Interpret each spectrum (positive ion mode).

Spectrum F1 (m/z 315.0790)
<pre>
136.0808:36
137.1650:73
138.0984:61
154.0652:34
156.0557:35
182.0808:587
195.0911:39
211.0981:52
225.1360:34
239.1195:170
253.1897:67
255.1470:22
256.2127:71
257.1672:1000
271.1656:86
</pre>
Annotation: Tentative composition C10H16N2NaO8+. A better scan would help confirm this. Some main peaks are unassigned, so the spectrum may be mixed. RT 4.2 min.

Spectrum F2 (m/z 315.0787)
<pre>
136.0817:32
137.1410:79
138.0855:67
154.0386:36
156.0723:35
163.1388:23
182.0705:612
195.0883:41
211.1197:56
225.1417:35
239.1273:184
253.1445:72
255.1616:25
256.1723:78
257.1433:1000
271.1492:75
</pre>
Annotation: Tentative composition C10H16N2NaO8+. A better scan would help confirm this. Some main peaks are unassigned, so the spectrum may be mixed. RT 4.2 min.

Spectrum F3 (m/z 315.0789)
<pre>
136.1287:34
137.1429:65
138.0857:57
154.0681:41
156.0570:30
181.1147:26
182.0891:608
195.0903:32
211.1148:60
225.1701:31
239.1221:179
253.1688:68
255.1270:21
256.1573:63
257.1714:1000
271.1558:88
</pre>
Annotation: Tentative composition C10H16N2NaO8+. A better scan would help confirm this. Some main peaks are unassigned, so the spectrum may be mixed. RT 4.2 min.

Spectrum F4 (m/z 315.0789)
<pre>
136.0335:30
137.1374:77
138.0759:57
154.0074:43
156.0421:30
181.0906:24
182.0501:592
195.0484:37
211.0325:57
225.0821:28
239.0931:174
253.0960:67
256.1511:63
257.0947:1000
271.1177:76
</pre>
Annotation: Tentative composition C10H16N2NaO8+. A better scan would help confirm this. Some main peaks are unassigned, so the spectrum may be mixed. RT 4.2 min.

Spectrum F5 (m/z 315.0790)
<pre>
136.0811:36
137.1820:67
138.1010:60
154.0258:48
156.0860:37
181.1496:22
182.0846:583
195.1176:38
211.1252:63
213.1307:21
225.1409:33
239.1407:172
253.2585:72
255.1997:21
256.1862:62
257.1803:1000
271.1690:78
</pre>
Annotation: Composition C10H16N2NaO8+; not identified further. A better scan would help confirm this. Some main peaks are unassigned, so the spectrum may be mixed. RT 4.3 min.

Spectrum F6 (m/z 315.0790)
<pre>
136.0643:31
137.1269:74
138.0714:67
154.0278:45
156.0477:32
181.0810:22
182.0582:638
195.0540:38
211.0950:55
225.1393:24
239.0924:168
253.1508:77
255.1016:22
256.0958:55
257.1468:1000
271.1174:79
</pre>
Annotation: Tentative composition C10H16N2NaO8+. A better scan would help confirm this. Some main peaks are unassigned, so the spectrum may be mixed. RT 4.3 min.

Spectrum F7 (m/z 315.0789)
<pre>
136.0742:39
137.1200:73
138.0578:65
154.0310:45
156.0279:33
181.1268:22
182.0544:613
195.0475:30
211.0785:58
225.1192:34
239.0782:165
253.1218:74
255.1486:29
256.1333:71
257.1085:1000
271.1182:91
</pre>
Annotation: Composition C10H16N2NaO8+; not identified further. A better scan would help confirm this. Some main peaks are unassigned, so the spectrum may be mixed. RT 4.3 min.

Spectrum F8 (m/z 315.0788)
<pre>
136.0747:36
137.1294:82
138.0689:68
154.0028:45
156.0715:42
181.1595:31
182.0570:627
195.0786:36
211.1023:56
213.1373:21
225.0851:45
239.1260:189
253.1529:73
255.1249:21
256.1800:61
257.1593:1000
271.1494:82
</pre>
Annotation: Tentative composition C10H16N2NaO8+. A better scan would help confirm this. Some main peaks are unassigned, so the spectrum may be mixed. RT 4.3 min.

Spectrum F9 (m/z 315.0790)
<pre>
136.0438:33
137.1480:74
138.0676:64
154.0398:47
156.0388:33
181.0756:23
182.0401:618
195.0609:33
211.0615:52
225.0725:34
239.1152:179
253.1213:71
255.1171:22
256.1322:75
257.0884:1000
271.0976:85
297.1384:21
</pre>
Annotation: [M+Na]+ of C10H16N2O8, probably EDTA, O=C(O)CN(CCN(CC(=O)O)CC(=O)O)CC(=O)O. Likely class: Carboxylic acids and derivatives. A better scan would help confirm this. RT 4.3 min.
Possible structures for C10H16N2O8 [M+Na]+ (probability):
  EDTA, O=C(O)CN(CCN(CC(=O)O)CC(=O)O)CC(=O)O: 0.76
  none of these: 0.24

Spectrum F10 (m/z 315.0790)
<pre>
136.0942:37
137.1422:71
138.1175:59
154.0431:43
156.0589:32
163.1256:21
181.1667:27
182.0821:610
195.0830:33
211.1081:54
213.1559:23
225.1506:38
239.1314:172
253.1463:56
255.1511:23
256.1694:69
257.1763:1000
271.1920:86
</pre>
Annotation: Composition C10H16N2NaO8+; not identified further. A better scan would help confirm this. Some main peaks are unassigned, so the spectrum may be mixed. RT 4.3 min.

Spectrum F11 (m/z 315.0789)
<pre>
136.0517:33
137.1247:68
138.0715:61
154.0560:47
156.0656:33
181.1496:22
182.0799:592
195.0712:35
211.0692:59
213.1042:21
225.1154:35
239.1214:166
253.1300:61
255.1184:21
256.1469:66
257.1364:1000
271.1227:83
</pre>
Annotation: Composition C10H16N2NaO8+; not identified further. A better scan would help confirm this. Some main peaks are unassigned, so the spectrum may be mixed. RT 4.4 min.

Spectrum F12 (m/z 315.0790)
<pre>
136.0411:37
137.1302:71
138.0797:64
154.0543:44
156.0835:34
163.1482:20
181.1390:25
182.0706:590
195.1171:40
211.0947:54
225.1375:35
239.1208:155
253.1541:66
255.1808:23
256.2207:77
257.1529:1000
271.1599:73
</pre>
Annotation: Tentative composition C10H16N2NaO8+. A better scan would help confirm this. Some main peaks are unassigned, so the spectrum may be mixed. RT 4.4 min.

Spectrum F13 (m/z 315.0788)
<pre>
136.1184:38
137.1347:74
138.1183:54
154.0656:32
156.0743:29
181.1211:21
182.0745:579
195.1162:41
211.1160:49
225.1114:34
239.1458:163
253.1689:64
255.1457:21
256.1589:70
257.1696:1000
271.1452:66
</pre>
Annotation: Tentative composition C10H16N2NaO8+. A better scan would help confirm this. Some main peaks are unassigned, so the spectrum may be mixed. RT 4.4 min.

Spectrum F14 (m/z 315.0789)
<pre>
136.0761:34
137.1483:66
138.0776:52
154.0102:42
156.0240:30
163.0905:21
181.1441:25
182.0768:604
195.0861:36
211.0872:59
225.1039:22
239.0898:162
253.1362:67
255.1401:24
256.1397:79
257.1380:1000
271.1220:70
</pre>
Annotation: Composition C10H16N2NaO8+; not identified further. A better scan would help confirm this. Some main peaks are unassigned, so the spectrum may be mixed. RT 4.4 min.

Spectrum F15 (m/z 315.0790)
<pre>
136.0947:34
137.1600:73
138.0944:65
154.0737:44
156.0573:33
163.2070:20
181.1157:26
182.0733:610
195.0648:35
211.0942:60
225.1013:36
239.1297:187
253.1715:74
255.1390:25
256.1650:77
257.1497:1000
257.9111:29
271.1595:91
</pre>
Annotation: Tentative composition C10H16N2NaO8+. A better scan would help confirm this. Some main peaks are unassigned, so the spectrum may be mixed. RT 4.4 min.

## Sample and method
Source: Homo sapiens
Instrument: LTQ Orbitrap Velos (Thermo Scientific)
Sample metadata: material: maternal plasma
Title: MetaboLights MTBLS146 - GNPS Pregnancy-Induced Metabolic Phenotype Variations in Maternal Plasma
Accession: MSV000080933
